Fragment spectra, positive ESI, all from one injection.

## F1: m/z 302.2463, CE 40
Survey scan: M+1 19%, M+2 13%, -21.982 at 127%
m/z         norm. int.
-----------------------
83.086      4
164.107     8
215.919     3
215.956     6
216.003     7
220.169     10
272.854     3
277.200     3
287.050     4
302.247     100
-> Best ion formula, uncertain: C20H32NO+. Elutes at 0.8 min.

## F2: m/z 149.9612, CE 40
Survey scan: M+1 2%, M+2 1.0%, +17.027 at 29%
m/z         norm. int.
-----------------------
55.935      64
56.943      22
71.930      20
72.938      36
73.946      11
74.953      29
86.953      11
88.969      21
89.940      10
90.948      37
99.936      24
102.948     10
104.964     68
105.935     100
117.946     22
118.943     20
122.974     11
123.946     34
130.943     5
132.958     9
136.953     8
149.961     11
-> Likely inorganic or metal-containing ion. Elutes at 0.8 min.

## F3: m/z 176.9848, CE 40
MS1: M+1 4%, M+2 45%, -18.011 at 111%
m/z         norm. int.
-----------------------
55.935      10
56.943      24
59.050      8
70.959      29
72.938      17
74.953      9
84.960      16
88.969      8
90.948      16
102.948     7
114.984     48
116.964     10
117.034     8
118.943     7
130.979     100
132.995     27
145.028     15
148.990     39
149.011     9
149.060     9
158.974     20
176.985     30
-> Likely inorganic or metal-containing ion. Elutes at 0.8 min.

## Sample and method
Sample origin: Triticum aestivum
MS platform: Thermo Q Exactive HF-X Orbitrap
Run details: strain: Zhengmai 7698; method: positive polarity, C18; extract: 80% methanol; material: grain; sample source: wheat grains; cultivar: ZM7698
Project: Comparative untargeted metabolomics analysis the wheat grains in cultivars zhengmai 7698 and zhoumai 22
